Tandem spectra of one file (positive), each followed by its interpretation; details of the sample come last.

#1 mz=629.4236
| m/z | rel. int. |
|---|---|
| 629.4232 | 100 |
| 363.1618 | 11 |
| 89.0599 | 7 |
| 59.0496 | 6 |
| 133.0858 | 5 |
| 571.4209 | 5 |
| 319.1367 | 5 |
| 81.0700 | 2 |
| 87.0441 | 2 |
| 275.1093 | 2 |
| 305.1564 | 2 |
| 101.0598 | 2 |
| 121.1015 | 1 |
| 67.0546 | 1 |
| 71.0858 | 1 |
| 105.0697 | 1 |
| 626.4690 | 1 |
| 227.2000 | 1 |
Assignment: [M+Na]+ of C32H62O10; a weak lead is CCCCCCCCCCCCCCCCCC(=O)OCCOCCOCCOCCOCCOCCOCC(=O)O or something close to it. (p = 0.51). Retention 8.5 min.
Chance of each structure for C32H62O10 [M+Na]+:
  CCCCCCCCCCCCCCCCCC(=O)OCCOCCOCCOCCOCCOCCOCC(=O)O: 0.39
  other: 0.61
Assigned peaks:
  59.0496: C3H7O+
  67.0546: C5H7+
  71.0858: C5H11+
  81.0700: C6H9+
  87.0441: C4H7O2+
  89.0599: C4H9O2+
  101.0598: C5H9O2+
  105.0697: C8H9+
  227.2000: C14H27O2+
  275.1093: C10H20NaO7+
  305.1564: C12H26NaO7+
  319.1367: C12H24NaO8+
  363.1618: C14H28NaO9+
  629.4232: precursor

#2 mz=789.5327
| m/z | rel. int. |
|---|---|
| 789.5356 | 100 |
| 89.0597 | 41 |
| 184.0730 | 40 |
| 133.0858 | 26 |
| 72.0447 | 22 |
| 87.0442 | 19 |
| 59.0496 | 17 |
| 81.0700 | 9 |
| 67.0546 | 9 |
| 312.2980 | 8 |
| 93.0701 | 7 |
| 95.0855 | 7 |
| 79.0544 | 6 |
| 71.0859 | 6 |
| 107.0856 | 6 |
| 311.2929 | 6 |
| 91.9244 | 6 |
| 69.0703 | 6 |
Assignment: Fragments with one fitting formula: 107.0856 C8H11+, 95.0855 C7H11+, 93.0701 C7H9+, 89.0597 C4H9O2+, 87.0442 C4H7O2+, 81.0700 C6H9+, 79.0544 C6H7+, 72.0447 C3H6NO+, 71.0859 C5H11+, 69.0703 C5H9+, 67.0546 C5H7+, 59.0496 C3H7O+. Retention 8.6 min.

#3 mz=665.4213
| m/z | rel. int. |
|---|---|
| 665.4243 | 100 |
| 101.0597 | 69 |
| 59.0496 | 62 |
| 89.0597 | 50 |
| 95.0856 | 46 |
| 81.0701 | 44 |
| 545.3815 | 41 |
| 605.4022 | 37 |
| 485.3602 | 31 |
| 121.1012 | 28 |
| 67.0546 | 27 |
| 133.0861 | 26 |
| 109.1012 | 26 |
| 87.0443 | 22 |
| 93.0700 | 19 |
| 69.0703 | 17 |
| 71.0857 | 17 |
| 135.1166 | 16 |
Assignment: Ion formula probably C35H62NaO10+. (p = 0.77). Retention 8.4 min.
Assigned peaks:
  59.0496: C3H7O+
  67.0546: C5H7+
  69.0703: C5H9+
  71.0857: C5H11+
  81.0701: C6H9+
  87.0443: C4H7O2+
  93.0700: C7H9+
  95.0856: C7H11+
  101.0597: C5H9O2+
  109.1012: C8H13+
  135.1166: C10H15+
  485.3602: C29H50NaO4+
  605.4022: C33H58NaO8+ (loss of C2H4O2)
  665.4243: precursor

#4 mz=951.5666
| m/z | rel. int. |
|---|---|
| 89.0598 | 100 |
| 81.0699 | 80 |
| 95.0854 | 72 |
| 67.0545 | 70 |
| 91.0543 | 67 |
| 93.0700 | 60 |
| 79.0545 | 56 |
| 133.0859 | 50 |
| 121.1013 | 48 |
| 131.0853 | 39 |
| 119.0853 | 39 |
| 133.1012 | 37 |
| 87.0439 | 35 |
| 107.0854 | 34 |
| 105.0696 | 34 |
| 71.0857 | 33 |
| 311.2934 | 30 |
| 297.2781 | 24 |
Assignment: Fragments with one fitting formula: 131.0853 C10H11+, 119.0853 C9H11+, 107.0854 C8H11+, 105.0696 C8H9+, 95.0854 C7H11+, 93.0700 C7H9+, 91.0543 C7H7+, 89.0598 C4H9O2+, 87.0439 C4H7O2+, 81.0699 C6H9+, 79.0545 C6H7+, 71.0857 C5H11+, 67.0545 C5H7+. Retention 8.7 min.

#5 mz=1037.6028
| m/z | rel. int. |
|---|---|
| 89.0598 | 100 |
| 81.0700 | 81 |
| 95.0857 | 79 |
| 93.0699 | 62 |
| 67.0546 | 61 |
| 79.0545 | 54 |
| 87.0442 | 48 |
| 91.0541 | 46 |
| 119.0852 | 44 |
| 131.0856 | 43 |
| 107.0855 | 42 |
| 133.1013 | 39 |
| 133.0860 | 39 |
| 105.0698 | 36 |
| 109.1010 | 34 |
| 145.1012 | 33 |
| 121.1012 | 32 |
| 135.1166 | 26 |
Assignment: Fragments with one fitting formula: 145.1012 C11H13+, 135.1166 C10H15+, 131.0856 C10H11+, 119.0852 C9H11+, 109.1010 C8H13+, 107.0855 C8H11+, 105.0698 C8H9+, 95.0857 C7H11+, 93.0699 C7H9+, 91.0541 C7H7+, 89.0598 C4H9O2+, 87.0442 C4H7O2+, 81.0700 C6H9+, 79.0545 C6H7+, 67.0546 C5H7+. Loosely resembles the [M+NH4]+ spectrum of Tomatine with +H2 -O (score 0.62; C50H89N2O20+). Retention 8.6 min.

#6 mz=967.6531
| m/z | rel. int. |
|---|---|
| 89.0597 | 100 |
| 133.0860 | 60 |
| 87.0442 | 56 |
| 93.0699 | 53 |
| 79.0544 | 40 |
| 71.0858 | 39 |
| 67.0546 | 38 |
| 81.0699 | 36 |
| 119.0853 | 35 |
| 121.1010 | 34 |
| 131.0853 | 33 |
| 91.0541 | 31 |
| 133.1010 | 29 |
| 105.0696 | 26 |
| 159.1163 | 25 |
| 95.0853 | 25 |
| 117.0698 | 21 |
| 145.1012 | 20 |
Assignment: Ion C48H96NaO17+, likely [M+Na]+ of C48H96O17; structure open. Another ion of the same compound would help confirm this. (p = 0.74). Retention 8.5 min.
Assigned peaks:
  67.0546: C5H7+
  71.0858: C5H11+
  79.0544: C6H7+
  81.0699: C6H9+
  87.0442: C4H7O2+
  89.0597: C4H9O2+
  91.0541: C7H7+
  93.0699: C7H9+
  95.0853: C7H11+
  105.0696: C8H9+
  117.0698: C9H9+
  119.0853: C9H11+
  131.0853: C10H11+
  145.1012: C11H13+
  159.1163: C12H15+

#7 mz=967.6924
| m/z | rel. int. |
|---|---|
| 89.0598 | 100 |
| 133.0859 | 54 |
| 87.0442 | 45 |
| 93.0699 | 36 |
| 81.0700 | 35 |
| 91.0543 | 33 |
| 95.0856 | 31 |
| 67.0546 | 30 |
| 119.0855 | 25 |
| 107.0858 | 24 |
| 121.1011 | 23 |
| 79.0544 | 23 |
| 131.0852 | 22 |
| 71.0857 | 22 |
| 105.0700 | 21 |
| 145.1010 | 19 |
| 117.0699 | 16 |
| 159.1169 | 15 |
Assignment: Fragments with one fitting formula: 159.1169 C12H15+, 145.1010 C11H13+, 131.0852 C10H11+, 119.0855 C9H11+, 117.0699 C9H9+, 107.0858 C8H11+, 105.0700 C8H9+, 95.0856 C7H11+, 93.0699 C7H9+, 91.0543 C7H7+, 89.0598 C4H9O2+, 87.0442 C4H7O2+, 81.0700 C6H9+, 79.0544 C6H7+, 71.0857 C5H11+, 67.0546 C5H7+. Retention 8.4 min.

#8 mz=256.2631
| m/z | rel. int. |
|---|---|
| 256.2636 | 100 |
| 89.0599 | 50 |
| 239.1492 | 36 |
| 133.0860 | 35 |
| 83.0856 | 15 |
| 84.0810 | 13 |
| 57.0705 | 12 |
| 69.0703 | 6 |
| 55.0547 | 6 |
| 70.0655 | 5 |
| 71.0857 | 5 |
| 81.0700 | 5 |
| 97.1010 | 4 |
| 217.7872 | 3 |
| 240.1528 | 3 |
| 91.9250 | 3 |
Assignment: Ion formula probably C16H34NO+. Retention 8.4 min.

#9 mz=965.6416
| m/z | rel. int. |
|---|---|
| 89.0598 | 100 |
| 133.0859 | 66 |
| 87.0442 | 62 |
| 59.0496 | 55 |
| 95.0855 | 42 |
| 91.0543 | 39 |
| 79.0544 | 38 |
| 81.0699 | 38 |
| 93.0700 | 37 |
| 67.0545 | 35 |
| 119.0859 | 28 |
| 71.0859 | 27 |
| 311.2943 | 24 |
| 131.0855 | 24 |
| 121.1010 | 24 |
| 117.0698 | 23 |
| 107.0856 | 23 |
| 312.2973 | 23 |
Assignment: Fragments with one fitting formula: 131.0855 C10H11+, 119.0859 C9H11+, 117.0698 C9H9+, 107.0856 C8H11+, 95.0855 C7H11+, 93.0700 C7H9+, 91.0543 C7H7+, 89.0598 C4H9O2+, 87.0442 C4H7O2+, 81.0699 C6H9+, 79.0544 C6H7+, 71.0859 C5H11+, 67.0545 C5H7+, 59.0496 C3H7O+. Retention 8.4 min.

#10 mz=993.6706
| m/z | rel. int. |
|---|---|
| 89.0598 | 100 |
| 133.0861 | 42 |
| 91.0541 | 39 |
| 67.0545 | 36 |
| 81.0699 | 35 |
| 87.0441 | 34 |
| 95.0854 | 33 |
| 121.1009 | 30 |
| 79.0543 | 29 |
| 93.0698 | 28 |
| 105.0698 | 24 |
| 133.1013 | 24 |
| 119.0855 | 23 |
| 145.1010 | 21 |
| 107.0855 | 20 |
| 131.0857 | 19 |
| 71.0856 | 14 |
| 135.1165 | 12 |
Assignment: Ion formula probably C50H98NaO17+. Another ion of the same compound would help confirm this. (p = 0.73). Retention 8.8 min.
Assigned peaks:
  67.0545: C5H7+
  71.0856: C5H11+
  79.0543: C6H7+
  81.0699: C6H9+
  87.0441: C4H7O2+
  89.0598: C4H9O2+
  91.0541: C7H7+
  93.0698: C7H9+
  95.0854: C7H11+
  105.0698: C8H9+
  107.0855: C8H11+
  119.0855: C9H11+
  131.0857: C10H11+
  135.1165: C10H15+
  145.1010: C11H13+

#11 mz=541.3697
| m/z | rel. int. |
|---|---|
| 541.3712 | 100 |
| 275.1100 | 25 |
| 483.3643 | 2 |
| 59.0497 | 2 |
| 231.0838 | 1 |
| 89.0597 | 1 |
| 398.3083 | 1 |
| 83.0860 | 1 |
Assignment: Likely CCCCCCCCCCCCCCCCCC(=O)OCCOCCOCCOCCOCC(=O)O or a close isomer (C28H54O8, [M+Na]+). Class: Carboxylic acids and derivatives. (p = 0.78). Retention 8.6 min.
Chance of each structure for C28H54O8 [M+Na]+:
  CCCCCCCCCCCCCCCCCC(=O)OCCOCCOCCOCCOCC(=O)O: 0.78
  other: 0.22
Assigned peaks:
  59.0497: C3H7O+
  231.0838: C8H16NaO6+
  275.1100: C10H20NaO7+
  483.3643: C26H52NaO6+ (loss of C2H2O2)
  541.3712: precursor

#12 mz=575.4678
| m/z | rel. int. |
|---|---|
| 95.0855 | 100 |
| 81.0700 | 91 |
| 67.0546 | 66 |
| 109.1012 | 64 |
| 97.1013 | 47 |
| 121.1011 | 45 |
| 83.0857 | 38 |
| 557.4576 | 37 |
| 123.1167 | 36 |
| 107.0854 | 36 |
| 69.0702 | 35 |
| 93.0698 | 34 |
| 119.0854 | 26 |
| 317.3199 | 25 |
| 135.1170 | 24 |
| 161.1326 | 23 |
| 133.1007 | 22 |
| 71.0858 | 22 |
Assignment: Ion formula probably C36H63O5+. Retention 8.8 min.
Assigned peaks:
  67.0546: C5H7+
  69.0702: C5H9+
  71.0858: C5H11+
  81.0700: C6H9+
  83.0857: C6H11+
  93.0698: C7H9+
  95.0855: C7H11+
  97.1013: C7H13+
  107.0854: C8H11+
  109.1012: C8H13+
  119.0854: C9H11+
  123.1167: C9H15+
  135.1170: C10H15+
  161.1326: C12H17+
  317.3199: C23H41+
  557.4576: C36H61O4+ (loss of H2O)

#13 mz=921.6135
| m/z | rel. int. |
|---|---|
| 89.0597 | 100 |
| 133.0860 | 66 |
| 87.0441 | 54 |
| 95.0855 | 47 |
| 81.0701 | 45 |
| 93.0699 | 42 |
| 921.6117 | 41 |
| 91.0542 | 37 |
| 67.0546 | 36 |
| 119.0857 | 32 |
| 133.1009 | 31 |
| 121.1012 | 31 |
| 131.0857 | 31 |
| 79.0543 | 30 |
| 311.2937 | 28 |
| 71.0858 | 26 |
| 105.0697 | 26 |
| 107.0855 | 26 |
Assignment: Ion C46H90NaO16+, likely [M+Na]+ of C46H90O16; structure open. Another ion of the same compound would help confirm this. (p = 0.84). Retention 8.4 min.
Assigned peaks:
  67.0546: C5H7+
  71.0858: C5H11+
  79.0543: C6H7+
  81.0701: C6H9+
  87.0441: C4H7O2+
  89.0597: C4H9O2+
  91.0542: C7H7+
  93.0699: C7H9+
  95.0855: C7H11+
  105.0697: C8H9+
  107.0855: C8H11+
  119.0857: C9H11+
  131.0857: C10H11+
  311.2937: C20H39O2+
  921.6117: precursor

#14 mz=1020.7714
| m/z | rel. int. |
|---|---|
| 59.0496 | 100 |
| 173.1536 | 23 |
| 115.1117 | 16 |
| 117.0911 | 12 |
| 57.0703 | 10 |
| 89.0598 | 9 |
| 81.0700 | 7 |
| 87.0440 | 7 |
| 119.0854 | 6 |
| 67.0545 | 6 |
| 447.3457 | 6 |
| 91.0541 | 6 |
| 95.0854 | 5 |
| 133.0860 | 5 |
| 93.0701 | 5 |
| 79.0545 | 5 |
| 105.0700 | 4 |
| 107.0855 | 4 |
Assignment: Fragments with one fitting formula: 119.0854 C9H11+, 117.0911 C6H13O2+, 115.1117 C7H15O+, 95.0854 C7H11+, 91.0541 C7H7+, 89.0598 C4H9O2+, 87.0440 C4H7O2+, 81.0700 C6H9+, 67.0545 C5H7+, 59.0496 C3H7O+, 57.0703 C4H9+. Retention 8.6 min.

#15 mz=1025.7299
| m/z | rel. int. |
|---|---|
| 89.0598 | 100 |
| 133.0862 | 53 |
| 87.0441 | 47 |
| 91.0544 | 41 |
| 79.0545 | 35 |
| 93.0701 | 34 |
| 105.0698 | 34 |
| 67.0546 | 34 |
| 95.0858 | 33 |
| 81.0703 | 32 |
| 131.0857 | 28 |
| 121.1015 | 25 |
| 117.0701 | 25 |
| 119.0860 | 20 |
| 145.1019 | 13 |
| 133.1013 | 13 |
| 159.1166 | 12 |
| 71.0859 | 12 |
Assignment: Fragments with one fitting formula: 159.1166 C12H15+, 145.1019 C11H13+, 131.0857 C10H11+, 119.0860 C9H11+, 117.0701 C9H9+, 105.0698 C8H9+, 95.0858 C7H11+, 93.0701 C7H9+, 91.0544 C7H7+, 89.0598 C4H9O2+, 87.0441 C4H7O2+, 81.0703 C6H9+, 79.0545 C6H7+, 71.0859 C5H11+, 67.0546 C5H7+. Retention 8.6 min.

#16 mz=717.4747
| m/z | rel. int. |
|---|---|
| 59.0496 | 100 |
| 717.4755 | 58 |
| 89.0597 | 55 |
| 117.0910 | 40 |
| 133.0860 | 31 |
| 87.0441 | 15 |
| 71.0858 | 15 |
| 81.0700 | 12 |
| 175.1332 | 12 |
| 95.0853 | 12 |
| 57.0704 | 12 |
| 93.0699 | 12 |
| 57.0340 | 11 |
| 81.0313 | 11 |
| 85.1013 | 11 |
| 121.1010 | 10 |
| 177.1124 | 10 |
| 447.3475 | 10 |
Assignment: [M+Na]+ of C36H70O12; a weak lead is CCCCCCCCCCCCCCCCCC(=O)OCCOCCOCCOCCOCCOCCOCCOCCOCC(=O)O or something close to it. (p = 0.67). Retention 8.5 min.
Chance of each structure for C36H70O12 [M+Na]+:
  CCCCCCCCCCCCCCCCCC(=O)OCCOCCOCCOCCOCCOCCOCCOCCOCC(=O)O: 0.67
  other: 0.33
Assigned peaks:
  57.0340: C3H5O+
  57.0704: C4H9+
  59.0496: C3H7O+
  71.0858: C5H11+
  81.0313: C3H6NaO+
  81.0700: C6H9+
  85.1013: C6H13+
  87.0441: C4H7O2+
  89.0597: C4H9O2+
  93.0699: C7H9+
  95.0853: C7H11+
  117.0910: C6H13O2+
  175.1332: C9H19O3+
  177.1124: C8H17O4+
  717.4755: precursor

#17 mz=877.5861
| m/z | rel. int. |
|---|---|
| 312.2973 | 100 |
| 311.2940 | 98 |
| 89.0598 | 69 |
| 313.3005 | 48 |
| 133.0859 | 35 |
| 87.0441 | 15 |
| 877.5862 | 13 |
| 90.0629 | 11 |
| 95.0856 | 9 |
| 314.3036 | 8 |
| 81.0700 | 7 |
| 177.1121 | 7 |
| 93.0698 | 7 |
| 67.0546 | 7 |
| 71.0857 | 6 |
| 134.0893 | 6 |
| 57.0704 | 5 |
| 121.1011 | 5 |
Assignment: Fragments with one fitting formula: 95.0856 C7H11+, 93.0698 C7H9+, 89.0598 C4H9O2+, 87.0441 C4H7O2+, 81.0700 C6H9+, 71.0857 C5H11+, 67.0546 C5H7+, 57.0704 C4H9+. Retention 8.5 min.

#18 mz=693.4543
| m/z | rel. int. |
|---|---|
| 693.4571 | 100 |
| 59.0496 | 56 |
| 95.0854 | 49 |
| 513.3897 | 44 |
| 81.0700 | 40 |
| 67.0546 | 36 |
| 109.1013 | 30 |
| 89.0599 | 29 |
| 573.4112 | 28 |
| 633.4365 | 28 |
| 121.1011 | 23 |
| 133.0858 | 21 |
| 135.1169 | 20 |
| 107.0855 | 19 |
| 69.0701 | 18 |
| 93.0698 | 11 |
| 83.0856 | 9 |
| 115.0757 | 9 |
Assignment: Ion C37H66NaO10+, likely [M+Na]+ of C37H66O10; structure open. (p = 0.78). Retention 8.8 min.
Assigned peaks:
  59.0496: C3H7O+
  67.0546: C5H7+
  69.0701: C5H9+
  81.0700: C6H9+
  83.0856: C6H11+
  93.0698: C7H9+
  95.0854: C7H11+
  107.0855: C8H11+
  109.1013: C8H13+
  115.0757: C6H11O2+
  135.1169: C10H15+
  513.3897: C31H54NaO4+
  573.4112: C33H58NaO6+
  693.4571: precursor

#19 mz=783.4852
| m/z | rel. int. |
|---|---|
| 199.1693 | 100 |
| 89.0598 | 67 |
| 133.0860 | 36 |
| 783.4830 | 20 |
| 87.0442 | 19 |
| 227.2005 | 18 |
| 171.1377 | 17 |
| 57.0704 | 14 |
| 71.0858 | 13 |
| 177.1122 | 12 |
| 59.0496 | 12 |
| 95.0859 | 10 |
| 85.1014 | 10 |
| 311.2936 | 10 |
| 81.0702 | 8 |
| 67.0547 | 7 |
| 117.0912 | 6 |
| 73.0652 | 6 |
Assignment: Fragments with one fitting formula: 117.0912 C6H13O2+, 95.0859 C7H11+, 89.0598 C4H9O2+, 87.0442 C4H7O2+, 85.1014 C6H13+, 81.0702 C6H9+, 73.0652 C4H9O+, 71.0858 C5H11+, 67.0547 C5H7+, 59.0496 C3H7O+, 57.0704 C4H9+. Retention 8.5 min.

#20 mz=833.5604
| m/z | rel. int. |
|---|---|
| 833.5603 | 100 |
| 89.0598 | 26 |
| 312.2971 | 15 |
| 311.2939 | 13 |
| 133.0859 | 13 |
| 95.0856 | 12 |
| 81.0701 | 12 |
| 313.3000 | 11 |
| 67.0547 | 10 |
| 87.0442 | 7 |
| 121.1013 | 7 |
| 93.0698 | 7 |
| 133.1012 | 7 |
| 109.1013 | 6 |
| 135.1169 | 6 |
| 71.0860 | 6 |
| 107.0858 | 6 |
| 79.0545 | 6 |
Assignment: Ion C42H82NaO14+, likely [M+Na]+ of C42H82O14; structure open. Another ion of the same compound would help confirm this. (p = 0.84). Retention 8.5 min.
Assigned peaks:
  67.0547: C5H7+
  71.0860: C5H11+
  79.0545: C6H7+
  81.0701: C6H9+
  87.0442: C4H7O2+
  89.0598: C4H9O2+
  93.0698: C7H9+
  95.0856: C7H11+
  107.0858: C8H11+
  109.1013: C8H13+
  135.1169: C10H15+
  311.2939: C20H39O2+
  833.5603: precursor

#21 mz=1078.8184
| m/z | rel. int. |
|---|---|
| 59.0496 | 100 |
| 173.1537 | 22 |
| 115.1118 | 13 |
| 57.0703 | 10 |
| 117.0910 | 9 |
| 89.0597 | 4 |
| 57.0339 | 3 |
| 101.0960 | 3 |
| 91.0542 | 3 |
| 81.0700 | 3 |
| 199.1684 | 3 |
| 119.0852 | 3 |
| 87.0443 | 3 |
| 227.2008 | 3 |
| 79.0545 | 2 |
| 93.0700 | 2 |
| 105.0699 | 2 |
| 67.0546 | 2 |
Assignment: Fragments with one fitting formula: 173.1537 C10H21O2+, 117.0910 C6H13O2+, 115.1118 C7H15O+, 59.0496 C3H7O+, 57.0703 C4H9+. Retention 8.7 min.

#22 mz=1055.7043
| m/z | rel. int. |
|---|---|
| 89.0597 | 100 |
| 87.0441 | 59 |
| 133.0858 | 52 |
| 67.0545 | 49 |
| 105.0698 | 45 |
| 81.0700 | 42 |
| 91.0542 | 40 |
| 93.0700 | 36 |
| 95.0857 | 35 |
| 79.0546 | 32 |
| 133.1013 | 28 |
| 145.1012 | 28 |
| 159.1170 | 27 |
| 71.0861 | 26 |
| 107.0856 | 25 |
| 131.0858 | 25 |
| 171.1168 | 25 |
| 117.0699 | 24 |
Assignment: Ion C52H104NaO19+, likely [M+Na]+ of C52H104O19; structure open. Another ion of the same compound would help confirm this. (p = 0.84). Retention 8.4 min.
Assigned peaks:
  67.0545: C5H7+
  71.0861: C5H11+
  79.0546: C6H7+
  81.0700: C6H9+
  87.0441: C4H7O2+
  89.0597: C4H9O2+
  91.0542: C7H7+
  93.0700: C7H9+
  95.0857: C7H11+
  105.0698: C8H9+
  107.0856: C8H11+
  117.0699: C9H9+
  131.0858: C10H11+
  145.1012: C11H13+
  159.1170: C12H15+
  171.1168: C13H15+

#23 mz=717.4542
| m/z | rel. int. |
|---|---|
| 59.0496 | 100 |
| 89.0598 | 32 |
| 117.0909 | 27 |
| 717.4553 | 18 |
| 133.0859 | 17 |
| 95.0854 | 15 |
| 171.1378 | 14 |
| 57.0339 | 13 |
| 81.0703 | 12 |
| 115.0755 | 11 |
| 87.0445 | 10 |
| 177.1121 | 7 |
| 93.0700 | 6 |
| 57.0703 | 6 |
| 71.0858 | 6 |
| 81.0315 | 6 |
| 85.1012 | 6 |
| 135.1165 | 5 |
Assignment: Fragments with one fitting formula: 135.1165 C10H15+, 115.0755 C6H11O2+, 95.0854 C7H11+, 93.0700 C7H9+, 89.0598 C4H9O2+, 87.0445 C4H7O2+, 85.1012 C6H13+, 81.0703 C6H9+, 71.0858 C5H11+, 59.0496 C3H7O+, 57.0703 C4H9+, 57.0339 C3H5O+. Candidate ion formulas, none certain: C39H66NaO10+, score 0.22. Retention 8.6 min.

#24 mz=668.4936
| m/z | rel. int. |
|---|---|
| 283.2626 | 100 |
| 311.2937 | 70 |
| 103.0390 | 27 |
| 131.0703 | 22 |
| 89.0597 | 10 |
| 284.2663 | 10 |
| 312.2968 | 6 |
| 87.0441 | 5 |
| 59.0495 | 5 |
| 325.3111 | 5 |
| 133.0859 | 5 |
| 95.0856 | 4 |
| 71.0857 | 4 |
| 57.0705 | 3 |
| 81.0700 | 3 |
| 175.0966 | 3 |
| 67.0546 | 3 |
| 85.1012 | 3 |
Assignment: [M+NH4]+ of C34H66O11; a weak lead is CCCCCCCCCCCCCCCCCC(=O)OCCOCCOCCOCCOCCOCCOCCOCC(=O)O or something close to it. Class: Carboxylic acids and derivatives. (p = 0.68). Retention 8.5 min.
Chance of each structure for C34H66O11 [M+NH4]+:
  CCCCCCCCCCCCCCCCCC(=O)OCCOCCOCCOCCOCCOCCOCCOCC(=O)O: 0.68
  other: 0.32
Assigned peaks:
  59.0495: C3H7O+
  87.0441: C4H7O2+
  89.0597: C4H9O2+
  95.0856: C7H11+
  103.0390: C4H7O3+
  131.0703: C6H11O3+
  283.2626: C18H35O2+
  311.2937: C20H39O2+
  325.3111: C21H41O2+

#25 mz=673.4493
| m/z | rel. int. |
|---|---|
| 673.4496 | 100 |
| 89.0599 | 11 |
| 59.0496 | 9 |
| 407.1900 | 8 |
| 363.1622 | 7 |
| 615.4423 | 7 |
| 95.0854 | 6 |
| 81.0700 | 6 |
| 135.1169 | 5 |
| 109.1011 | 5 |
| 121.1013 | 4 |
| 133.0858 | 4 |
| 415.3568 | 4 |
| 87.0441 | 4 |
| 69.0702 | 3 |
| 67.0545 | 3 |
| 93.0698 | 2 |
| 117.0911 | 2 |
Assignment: [M+Na]+ of C34H66O11; a weak lead is CCCCCCCCCCCCCCCCCC(=O)OCCOCCOCCOCCOCCOCCOCCOCC(=O)O or something close to it. This scan alone may not settle the call. (p = 0.58). Retention 8.5 min.
Chance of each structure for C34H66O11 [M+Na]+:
  CCCCCCCCCCCCCCCCCC(=O)OCCOCCOCCOCCOCCOCCOCCOCC(=O)O: 0.58
  other: 0.42
Assigned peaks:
  59.0496: C3H7O+
  67.0545: C5H7+
  69.0702: C5H9+
  81.0700: C6H9+
  87.0441: C4H7O2+
  89.0599: C4H9O2+
  93.0698: C7H9+
  95.0854: C7H11+
  109.1011: C8H13+
  117.0911: C6H13O2+
  135.1169: C10H15+
  363.1622: C14H28NaO9+
  415.3568: C26H48NaO2+
  615.4423: C32H64NaO9+ (loss of C2H2O2)
  673.4496: precursor

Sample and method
Organism: Homo sapiens
MS platform: Q Exactive
Study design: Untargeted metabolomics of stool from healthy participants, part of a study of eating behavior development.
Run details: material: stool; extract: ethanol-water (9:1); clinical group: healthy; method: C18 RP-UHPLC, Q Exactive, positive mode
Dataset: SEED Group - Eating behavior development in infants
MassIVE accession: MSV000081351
